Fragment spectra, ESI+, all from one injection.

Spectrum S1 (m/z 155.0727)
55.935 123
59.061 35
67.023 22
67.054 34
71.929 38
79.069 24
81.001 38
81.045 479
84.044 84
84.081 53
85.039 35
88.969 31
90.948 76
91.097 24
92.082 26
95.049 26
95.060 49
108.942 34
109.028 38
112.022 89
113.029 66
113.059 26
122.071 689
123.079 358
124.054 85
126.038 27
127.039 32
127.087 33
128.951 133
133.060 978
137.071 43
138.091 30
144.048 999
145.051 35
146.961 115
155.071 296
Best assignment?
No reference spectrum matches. Formula: undetermined. Observed at 2.4 min.

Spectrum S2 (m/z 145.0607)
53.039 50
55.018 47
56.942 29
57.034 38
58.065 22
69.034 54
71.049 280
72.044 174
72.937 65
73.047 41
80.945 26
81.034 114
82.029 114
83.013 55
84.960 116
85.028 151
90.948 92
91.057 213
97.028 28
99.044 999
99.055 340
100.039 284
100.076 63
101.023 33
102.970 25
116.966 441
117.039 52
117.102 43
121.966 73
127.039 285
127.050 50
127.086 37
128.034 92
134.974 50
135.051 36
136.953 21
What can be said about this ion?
Ion C5H9N2O3+, likely [M+H]+ of C5H8N2O3; structure open. Observed at 2.4 min.

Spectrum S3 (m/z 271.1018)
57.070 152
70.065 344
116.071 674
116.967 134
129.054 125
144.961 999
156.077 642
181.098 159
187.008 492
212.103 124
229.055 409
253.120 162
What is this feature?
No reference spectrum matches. Formula: undetermined. Mass differences fit C3H6 to 229.055. Low-mass fragments fit 156.077 C6H10N3O2+, 116.071 C5H10NO2+, 70.065 C4H8N+, 57.070 C4H9+. Possible markers: 70.065 (proline immonium). Observed at 2.2 min.

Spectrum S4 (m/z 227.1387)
57.070 11 C4H9+
98.060 21 C5H8NO+
137.107 138 C8H13N2+ loss of C3H6O3
139.050 28 C6H7N2O2+ loss of C5H12O
142.966 31
156.997 17
166.060 21
167.044 17
185.029 15
194.006 13
200.119 12
209.066 17
227.139 999 C11H19N2O3+ (precursor)
Annotation?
Ion formula probably C11H19N2O3+. Observed at 2.3 min.

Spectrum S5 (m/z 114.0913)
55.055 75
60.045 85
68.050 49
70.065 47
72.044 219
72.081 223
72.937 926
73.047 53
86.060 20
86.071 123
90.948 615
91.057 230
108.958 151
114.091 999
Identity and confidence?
Ion formula C6H12NO+; adduct and structure open. Observed at 2.3 min.

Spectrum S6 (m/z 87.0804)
53.003 44
56.965 84
58.961 81
59.049 80 C3H7O+ loss of C2H4
59.930 26
68.982 171
69.034 88
69.070 999 C5H9+ loss of H2O
70.065 34
72.044 37
87.080 249 C5H11O+ (precursor)
Best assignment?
Ion C5H11O+, likely [M+H]+ of C5H10O; structure open. A better scan would help confirm this. Observed at 2.4 min.
Ranked candidates for C5H10O [M+H]+: 0.31 Cyclopentanol, OC1CCCC1 | 0.05 2-methyl-3-buten-2-ol, C=CC(C)(C)O | 0.64 something else

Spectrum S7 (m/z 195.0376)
59.030 31
81.033 54 C5H5O+
94.965 29
167.043 47 C5H8N2NaO3+ loss of CO
177.055 38
195.038 999 C6H8N2NaO4+ (precursor)
Best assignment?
Ion formula probably C6H8N2NaO4+. Another ion of the same compound would help confirm this. Observed at 2.4 min.

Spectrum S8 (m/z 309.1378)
60.903 28
69.007 27
77.967 29
84.088 29
122.071 353 C6H8N3+ (*Cc1cnc(C)nc1N)
124.087 44 C6H10N3+ (*Cc1cnc(C)nc1N)
154.167 31
170.064 238 C8H12NOS+
188.074 999 C8H14NO2S+
309.140 93 C14H21N4O2S+ (precursor)
What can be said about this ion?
[M]+ of C14H21N4O2S, probably Cc1ncc(C[n+]2c(CCO)sc(CCO)c2C)c(N)n1. Observed at 2.4 min.
Ranked candidates for C14H21N4O2S [M]+: 0.74 Cc1ncc(C[n+]2c(CCO)sc(CCO)c2C)c(N)n1 | 0.26 something else

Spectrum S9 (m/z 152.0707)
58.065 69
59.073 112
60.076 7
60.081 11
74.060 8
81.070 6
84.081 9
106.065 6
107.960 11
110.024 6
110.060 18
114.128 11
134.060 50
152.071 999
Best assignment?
Ion formula C8H10NO2+; adduct and structure open. Observed at 2.3 min.

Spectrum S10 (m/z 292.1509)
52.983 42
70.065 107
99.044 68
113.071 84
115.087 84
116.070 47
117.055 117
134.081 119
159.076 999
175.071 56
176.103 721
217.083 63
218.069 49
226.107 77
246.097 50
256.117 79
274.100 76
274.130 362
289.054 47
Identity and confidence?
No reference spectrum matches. Formula: undetermined. Low-mass fragments fit 159.076 C6H11N2O3+, 134.081 C5H12NO3+, 117.055 C5H9O3+, 115.087 C5H11N2O+, 113.071 C5H9N2O+, 99.044 C5H7O2+, 70.065 C4H8N+. Observed at 2.2 min.

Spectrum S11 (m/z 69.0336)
53.003 66 C3HO+ loss of CH4
55.018 8 C3H3O+ loss of CH2
69.034 999 C4H5O+ (precursor)
Annotation?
Ion formula probably C4H5O+. Possibly formed in the source. Observed at 2.3 min.

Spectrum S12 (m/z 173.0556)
55.018 56 C3H3O+
56.050 61 C3H6N+
70.029 49 C3H4NO+
70.065 999 C4H8N+
71.049 152 C4H7O+
72.045 57 C3H6NO+
72.937 55
84.044 120 C4H6NO+ loss of C2H3NO3
84.081 97
85.028 78 C4H5O2+ loss of C2H4N2O2
85.084 54
90.948 132
99.055 179 C4H7N2O+ loss of C2H2O3
100.039 285 C4H6NO2+ loss of C2H3NO2
102.055 147 C4H8NO2+ loss of C2HNO2
108.959 77
112.039 111 C5H6NO2+ loss of CH3NO2
114.091 78
126.091 106
127.050 196 C5H7N2O2+ loss of CH2O2
127.086 139
127.095 378
128.034 399 C5H6NO3+ loss of CH3NO
128.071 178
129.000 51
130.050 84 C5H8NO3+ loss of HNCO
136.953 71
144.995 185
145.061 65 C5H9N2O3+ loss of CO
147.010 102
155.034 70
155.045 97 C6H7N2O3+ loss of H2O
155.082 61
155.118 109
163.005 274
173.057 56 C6H9N2O4+ (precursor)
Best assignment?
Ion formula probably C6H9N2O4+. Observed at 2.4 min.

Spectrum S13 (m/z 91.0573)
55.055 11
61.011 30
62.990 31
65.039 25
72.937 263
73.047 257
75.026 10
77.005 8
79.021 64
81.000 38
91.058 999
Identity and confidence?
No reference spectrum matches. Formula: undetermined. Mass differences fit H2O to 73.047. Observed at 2.3 min.

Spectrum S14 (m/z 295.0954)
56.050 89 C3H6N+
70.995 23
74.024 319 C2H4NO2+
75.026 184 C3H7S+
84.045 23
90.878 20
102.055 63 C4H8NO2+
130.050 48 C5H8NO3+
131.017 34
144.066 27
149.027 122 C5H9O3S+
155.013 22
166.053 999 C5H12NO3S+
168.065 56 C8H10NO3+
218.777 27
231.098 92 C9H15N2O5+ loss of CH4OS
232.063 68 C9H14NO4S+ loss of CH5NO2
295.096 192 C10H19N2O6S+ (precursor)
Which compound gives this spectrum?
Tentatively gamma-Glutamyl-methionine sulfoxide, C[S+]([O-])CCC(NC(=O)CCC(N)C(=O)O)C(=O)O (C10H18N2O6S, [M+H]+). Observed at 2.3 min.
Ranked candidates for C10H18N2O6S [M+H]+: 0.54 gamma-Glutamyl-methionine sulfoxide, C[S+]([O-])CCC(NC(=O)CCC(N)C(=O)O)C(=O)O | 0.04 C[S+]([O-])CCC(NC(=O)C(N)CCC(=O)O)C(=O)O | 0.42 something else

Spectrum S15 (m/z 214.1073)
55.055 27 C4H7+
55.935 19
55.974 9
58.051 7
59.050 12
71.049 35 C4H7O+
81.033 11
83.049 19 C5H7O+
96.044 359 C5H6NO+
101.054 13
101.060 60 C5H9O2+
108.044 22 C6H6NO+
126.055 29 C6H8NO2+ loss of C4H8O2
141.001 59
150.055 18 C8H8NO2+ loss of C2H8O2
150.091 26 C9H12NO+ loss of CH2O2 + H2O
150.177 11
152.071 25 C8H10NO2+ loss of C2H6O2
158.027 45
166.086 21 C9H12NO2+ loss of CH4O2
168.065 19 C8H10NO3+ loss of C2H6O
168.077 19
168.102 12
183.912 24
184.060 32 C8H10NO4+ loss of C2H6
196.060 70
196.097 52 C10H14NO3+ loss of H2O
201.922 28
203.938 20
214.107 999 C10H16NO4+ (precursor)
Identity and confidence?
Ion C10H16NO4+, likely [M+H]+ of C10H15NO4; structure open. Observed at 2.3 min.

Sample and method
Species: Homo sapiens
Preparation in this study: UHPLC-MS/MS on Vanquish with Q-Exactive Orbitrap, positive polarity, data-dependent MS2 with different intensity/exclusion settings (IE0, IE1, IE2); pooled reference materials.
Sample metadata: material: stool; treatment: vegan diet; extract: wet; method: LC-MS/MS positive, data-dependent MS2 setting IE0
Project: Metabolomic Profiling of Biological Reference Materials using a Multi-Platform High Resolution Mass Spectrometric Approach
Keywords: Metabolomics, Biofluid
